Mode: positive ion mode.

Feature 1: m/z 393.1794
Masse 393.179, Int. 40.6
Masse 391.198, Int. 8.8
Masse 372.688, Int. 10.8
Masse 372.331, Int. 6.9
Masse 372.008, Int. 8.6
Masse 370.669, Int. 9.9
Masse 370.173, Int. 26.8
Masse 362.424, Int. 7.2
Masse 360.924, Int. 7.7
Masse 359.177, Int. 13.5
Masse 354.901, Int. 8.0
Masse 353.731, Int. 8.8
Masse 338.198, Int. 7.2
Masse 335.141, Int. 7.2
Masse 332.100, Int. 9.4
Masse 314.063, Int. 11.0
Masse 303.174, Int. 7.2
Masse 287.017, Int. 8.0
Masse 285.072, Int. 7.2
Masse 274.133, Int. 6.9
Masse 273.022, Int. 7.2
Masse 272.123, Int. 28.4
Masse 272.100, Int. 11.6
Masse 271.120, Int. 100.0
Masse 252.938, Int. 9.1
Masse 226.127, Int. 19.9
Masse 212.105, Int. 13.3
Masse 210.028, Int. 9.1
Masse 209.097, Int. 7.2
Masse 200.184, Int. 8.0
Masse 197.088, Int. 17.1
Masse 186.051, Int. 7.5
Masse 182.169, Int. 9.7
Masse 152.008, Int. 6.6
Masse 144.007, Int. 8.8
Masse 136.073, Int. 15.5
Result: Best ion formula, uncertain: C21H26N2NaO4+. Observed at 3.0 min.
Peaks:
393.179: C21H26N2NaO4+ (precursor)
303.174: C20H24NaO+ loss of CH2N2O3
271.120: C17H16N2Na+
212.105: C12H15NNaO+
209.097: C15H13O+
197.088: C7H14N2NaO3+
136.073: C6H11NNaO+

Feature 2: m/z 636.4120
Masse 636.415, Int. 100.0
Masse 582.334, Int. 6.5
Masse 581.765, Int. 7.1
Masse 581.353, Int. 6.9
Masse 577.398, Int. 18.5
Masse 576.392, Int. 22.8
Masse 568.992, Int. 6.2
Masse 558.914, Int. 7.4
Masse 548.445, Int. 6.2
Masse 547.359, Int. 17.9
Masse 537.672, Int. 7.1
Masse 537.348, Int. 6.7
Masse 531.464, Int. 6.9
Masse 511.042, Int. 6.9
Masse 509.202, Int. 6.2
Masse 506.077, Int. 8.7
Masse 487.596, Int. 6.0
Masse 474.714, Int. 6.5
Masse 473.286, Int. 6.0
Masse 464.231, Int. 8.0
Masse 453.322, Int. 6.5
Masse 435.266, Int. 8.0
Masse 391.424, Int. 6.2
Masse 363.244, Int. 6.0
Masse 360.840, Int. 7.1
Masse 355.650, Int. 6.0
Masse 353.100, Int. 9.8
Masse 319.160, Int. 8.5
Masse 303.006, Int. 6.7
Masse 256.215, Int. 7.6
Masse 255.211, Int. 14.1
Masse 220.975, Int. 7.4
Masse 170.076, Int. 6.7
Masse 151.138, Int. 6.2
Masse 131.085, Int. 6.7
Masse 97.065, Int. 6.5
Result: Best ion formula, uncertain: C35H58NO9+. A better scan would help confirm this. Observed at 3.4 min.

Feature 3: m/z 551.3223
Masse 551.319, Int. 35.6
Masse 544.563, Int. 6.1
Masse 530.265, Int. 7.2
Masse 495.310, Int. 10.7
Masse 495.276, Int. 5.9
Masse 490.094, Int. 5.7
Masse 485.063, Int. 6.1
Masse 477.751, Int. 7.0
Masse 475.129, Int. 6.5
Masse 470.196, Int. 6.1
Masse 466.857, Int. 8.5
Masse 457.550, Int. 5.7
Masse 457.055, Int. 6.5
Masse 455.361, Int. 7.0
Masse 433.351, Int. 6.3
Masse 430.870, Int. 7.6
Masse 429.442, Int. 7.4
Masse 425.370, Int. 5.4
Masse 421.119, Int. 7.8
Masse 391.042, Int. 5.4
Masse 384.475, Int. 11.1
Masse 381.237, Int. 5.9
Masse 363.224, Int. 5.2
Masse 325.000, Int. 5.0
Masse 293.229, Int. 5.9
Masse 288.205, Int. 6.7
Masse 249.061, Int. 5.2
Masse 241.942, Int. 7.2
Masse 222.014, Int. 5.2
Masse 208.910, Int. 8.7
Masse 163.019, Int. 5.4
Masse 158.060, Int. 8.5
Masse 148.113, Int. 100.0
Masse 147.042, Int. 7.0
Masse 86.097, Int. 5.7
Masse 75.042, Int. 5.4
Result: Low-mass fragments fit 148.113 C10H14N+, 86.097 C5H12N+. Observed at 3.6 min.

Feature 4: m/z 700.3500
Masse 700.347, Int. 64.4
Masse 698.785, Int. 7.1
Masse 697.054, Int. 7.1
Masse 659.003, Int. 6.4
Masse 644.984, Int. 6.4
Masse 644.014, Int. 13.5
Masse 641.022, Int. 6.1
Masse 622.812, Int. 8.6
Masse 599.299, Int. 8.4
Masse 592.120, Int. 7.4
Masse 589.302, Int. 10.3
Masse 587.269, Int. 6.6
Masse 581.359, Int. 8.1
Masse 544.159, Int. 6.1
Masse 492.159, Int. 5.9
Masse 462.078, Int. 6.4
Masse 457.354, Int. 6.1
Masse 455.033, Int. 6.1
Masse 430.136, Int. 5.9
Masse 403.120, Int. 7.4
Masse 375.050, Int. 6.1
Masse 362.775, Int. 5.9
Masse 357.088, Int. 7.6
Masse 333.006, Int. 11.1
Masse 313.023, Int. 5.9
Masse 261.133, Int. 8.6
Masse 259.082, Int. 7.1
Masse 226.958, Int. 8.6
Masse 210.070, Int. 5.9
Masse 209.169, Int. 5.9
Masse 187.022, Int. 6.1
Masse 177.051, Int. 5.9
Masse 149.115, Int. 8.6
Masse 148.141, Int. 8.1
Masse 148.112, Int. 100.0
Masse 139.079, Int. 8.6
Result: [M+H]+ of C42H45N5O5; a weak lead is Adouetine Z, CN(C)C(Cc1ccccc1)C(=O)N1CCCC1C(=O)NC1C(O)=NC(Cc2ccccc2)C(O)=NC=Cc2ccc(cc2)OC1c1ccccc1 or something close to it. Likely class: Carboxylic acids and derivatives. Observed at 4.1 min.
Chance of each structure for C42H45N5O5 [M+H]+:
50% Adouetine Z, CN(C)C(Cc1ccccc1)C(=O)N1CCCC1C(=O)NC1C(O)=NC(Cc2ccccc2)C(O)=NC=Cc2ccc(cc2)OC1c1ccccc1
50% something else
Peaks:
700.347: C42H46N5O5+ (precursor)
599.299: C38H39N4O3+
544.159: C31H22N5O5+
492.159: C29H22N3O5+
403.120: C25H15N4O2+
357.088: C21H13N2O4+
261.133: C13H17N4O2+
259.082: C12H11N4O3+
177.051: C5H9N2O5+
148.112: C10H14N+

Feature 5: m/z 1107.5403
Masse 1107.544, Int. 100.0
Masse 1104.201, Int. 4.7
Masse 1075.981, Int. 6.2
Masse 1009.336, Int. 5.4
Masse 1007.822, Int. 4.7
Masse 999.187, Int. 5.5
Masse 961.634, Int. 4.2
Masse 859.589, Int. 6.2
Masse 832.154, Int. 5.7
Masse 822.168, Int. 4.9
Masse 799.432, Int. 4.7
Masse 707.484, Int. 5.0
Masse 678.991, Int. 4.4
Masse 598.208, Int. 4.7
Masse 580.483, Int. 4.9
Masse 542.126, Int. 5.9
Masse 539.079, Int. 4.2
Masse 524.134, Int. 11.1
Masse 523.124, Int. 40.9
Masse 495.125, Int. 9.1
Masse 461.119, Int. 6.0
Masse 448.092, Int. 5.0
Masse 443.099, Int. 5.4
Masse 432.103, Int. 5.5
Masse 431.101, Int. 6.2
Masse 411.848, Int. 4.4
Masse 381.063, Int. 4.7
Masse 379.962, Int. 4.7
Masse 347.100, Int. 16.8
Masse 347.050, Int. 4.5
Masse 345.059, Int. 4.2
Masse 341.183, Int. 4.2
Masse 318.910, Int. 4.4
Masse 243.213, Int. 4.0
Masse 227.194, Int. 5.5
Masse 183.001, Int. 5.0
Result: Best ion formula, uncertain: C54H84NaO22+. Observed at 4.8 min.

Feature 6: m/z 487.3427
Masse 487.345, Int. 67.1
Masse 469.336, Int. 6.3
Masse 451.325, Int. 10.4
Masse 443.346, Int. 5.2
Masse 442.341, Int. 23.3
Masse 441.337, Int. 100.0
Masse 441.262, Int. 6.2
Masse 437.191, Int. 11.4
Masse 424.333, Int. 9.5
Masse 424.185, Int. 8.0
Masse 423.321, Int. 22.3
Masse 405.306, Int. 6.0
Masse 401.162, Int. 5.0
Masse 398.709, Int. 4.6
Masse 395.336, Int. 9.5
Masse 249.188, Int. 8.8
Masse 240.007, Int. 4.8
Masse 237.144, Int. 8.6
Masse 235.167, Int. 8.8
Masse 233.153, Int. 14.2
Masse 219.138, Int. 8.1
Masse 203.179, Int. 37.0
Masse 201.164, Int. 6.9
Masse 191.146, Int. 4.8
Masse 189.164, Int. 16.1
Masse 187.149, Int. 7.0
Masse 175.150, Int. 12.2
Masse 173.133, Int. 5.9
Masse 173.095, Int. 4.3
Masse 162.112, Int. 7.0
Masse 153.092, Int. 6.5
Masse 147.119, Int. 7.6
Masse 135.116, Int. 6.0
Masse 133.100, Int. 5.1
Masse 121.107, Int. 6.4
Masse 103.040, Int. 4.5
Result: C30H47O5+; most likely C30H46O5 as [M+H]+. No structure assigned. Observed at 5.6 min.
Peaks:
487.345: C30H47O5+ (precursor)
441.337: C29H45O3+ loss of CH2O2
233.153: C15H21O2+
219.138: C14H19O2+
203.179: C15H23+
201.164: C15H21+
189.164: C14H21+
187.149: C14H19+
173.133: C13H17+
173.095: C12H13O+
153.092: C9H13O2+
135.116: C10H15+
133.100: C10H13+
103.040: C4H7O3+

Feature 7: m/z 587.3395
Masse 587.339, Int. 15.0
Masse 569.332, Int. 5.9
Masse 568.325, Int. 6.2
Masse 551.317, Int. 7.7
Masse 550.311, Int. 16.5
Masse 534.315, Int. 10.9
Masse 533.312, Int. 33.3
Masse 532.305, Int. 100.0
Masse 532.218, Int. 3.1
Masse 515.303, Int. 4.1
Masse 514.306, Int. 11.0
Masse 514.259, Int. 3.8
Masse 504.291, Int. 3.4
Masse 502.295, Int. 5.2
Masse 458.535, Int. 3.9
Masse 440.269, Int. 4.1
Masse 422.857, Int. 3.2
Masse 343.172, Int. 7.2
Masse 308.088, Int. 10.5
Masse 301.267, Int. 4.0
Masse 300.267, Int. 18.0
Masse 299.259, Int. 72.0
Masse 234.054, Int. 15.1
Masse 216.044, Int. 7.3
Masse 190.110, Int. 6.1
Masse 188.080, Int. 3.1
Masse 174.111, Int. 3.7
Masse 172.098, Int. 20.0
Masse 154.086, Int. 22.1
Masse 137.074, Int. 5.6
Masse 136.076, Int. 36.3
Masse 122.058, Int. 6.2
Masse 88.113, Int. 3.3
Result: Unknown. Observed at 5.6 min.

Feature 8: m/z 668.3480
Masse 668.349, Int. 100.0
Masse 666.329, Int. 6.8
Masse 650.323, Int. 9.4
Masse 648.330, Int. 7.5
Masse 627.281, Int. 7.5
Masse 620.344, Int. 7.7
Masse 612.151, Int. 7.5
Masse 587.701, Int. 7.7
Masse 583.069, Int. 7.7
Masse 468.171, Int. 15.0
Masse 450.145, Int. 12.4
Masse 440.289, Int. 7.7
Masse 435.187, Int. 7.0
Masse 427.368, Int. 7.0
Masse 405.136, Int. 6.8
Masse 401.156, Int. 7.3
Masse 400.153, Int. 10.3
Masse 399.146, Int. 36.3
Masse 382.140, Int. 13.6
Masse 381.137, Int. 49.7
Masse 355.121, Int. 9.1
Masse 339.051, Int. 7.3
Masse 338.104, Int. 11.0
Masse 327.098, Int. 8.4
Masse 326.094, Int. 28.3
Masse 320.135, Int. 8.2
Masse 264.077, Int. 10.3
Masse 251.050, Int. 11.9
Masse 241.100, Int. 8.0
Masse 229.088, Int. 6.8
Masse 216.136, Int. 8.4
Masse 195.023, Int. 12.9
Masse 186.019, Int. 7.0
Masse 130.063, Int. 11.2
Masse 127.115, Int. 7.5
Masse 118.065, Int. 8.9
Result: Precursor loses CH4S to 620.344. Low-mass fragments fit 118.065 C8H8N+. Observed at 5.6 min.

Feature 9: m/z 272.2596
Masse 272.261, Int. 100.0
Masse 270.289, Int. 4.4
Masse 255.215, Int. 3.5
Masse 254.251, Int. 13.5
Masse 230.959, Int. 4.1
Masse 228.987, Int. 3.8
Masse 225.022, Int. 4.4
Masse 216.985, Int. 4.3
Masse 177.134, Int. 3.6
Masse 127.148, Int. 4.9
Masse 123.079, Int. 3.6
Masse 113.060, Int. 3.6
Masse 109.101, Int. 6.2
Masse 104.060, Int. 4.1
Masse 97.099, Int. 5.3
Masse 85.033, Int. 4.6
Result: Best ion formula, uncertain: C16H34NO2+. A better scan would help confirm this. Observed at 5.9 min.

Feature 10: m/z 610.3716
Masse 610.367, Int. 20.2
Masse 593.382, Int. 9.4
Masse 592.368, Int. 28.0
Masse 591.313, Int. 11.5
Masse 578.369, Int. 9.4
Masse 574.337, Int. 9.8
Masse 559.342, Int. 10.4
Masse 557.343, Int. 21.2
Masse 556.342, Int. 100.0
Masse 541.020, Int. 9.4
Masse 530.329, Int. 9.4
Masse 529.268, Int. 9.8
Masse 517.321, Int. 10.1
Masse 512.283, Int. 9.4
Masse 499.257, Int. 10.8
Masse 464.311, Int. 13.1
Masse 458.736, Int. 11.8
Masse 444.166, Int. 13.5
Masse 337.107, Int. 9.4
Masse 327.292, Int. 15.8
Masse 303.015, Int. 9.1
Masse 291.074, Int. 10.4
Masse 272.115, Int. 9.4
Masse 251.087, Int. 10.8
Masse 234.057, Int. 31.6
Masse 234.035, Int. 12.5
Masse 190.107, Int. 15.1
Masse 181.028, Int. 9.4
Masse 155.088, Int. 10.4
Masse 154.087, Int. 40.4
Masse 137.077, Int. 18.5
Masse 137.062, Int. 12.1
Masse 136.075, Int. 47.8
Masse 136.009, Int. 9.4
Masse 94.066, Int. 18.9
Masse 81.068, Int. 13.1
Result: Precursor loses 3 H2O to 556.342, C6H10O4 to 464.311. Low-mass fragments fit 154.087 C8H12NO2+, 94.066 C6H8N+. Observed at 6.3 min.

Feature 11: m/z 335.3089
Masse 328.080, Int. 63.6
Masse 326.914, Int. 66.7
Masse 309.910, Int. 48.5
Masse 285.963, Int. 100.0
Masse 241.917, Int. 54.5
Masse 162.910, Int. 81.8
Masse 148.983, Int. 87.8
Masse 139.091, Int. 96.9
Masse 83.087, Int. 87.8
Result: Best ion formula, uncertain: C21H39N2O+. A better scan would help confirm this. Much of the strong signal is not assigned to this ion. Observed at 7.8 min.

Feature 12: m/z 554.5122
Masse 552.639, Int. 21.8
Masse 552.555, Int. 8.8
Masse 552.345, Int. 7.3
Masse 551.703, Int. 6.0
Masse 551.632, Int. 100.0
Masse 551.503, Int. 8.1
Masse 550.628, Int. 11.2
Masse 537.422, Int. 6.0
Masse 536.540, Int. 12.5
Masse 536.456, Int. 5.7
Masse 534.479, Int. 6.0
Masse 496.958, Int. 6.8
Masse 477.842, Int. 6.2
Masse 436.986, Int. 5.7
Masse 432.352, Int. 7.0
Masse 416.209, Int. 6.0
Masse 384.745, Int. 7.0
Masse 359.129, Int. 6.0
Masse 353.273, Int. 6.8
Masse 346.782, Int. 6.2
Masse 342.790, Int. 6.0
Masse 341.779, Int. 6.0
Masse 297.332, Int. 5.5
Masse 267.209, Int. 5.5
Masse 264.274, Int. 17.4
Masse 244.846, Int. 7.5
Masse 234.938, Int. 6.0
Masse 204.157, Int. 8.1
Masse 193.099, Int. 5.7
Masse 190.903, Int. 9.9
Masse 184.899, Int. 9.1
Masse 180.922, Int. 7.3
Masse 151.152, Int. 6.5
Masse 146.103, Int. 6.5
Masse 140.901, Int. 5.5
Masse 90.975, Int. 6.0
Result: Best ion formula, uncertain: C34H68NO4+. A better scan would help confirm this. Much of the strong signal is not assigned to this ion. Observed at 8.7 min.

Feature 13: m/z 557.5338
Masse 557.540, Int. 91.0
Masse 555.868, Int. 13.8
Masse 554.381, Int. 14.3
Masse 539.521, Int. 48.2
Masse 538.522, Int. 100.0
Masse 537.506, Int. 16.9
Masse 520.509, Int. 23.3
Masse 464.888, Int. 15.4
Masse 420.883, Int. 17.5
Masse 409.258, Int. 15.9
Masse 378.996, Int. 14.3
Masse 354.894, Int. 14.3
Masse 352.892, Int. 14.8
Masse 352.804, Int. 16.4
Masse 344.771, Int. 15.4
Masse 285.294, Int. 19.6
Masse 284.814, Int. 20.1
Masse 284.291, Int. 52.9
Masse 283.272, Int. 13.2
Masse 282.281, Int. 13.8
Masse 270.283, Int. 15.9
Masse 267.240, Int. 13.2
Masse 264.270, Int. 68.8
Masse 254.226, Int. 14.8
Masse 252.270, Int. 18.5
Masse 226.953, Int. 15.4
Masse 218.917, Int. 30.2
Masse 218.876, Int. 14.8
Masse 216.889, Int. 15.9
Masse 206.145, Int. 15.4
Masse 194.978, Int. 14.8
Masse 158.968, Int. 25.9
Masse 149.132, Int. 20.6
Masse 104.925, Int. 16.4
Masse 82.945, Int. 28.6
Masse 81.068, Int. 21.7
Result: Precursor loses H2O to 539.521. Observed at 9.3 min.

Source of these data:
Source: Homo sapiens
MS platform: impact
Study design: Fecal metabolomics of healthy rural infants sampled repeatedly over a series of study visits in a legume supplementation study. The design supports comparing metabolite profiles across study days within the same infants.
Preparation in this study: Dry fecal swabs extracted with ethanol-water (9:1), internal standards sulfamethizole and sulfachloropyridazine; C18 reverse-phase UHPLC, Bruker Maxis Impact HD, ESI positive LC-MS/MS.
Clinical group: healthy
Method: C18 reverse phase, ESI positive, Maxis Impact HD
Extract: ethanol-water (9:1)
Material: feces
Time: day 18
Project: Malawi Legume Study
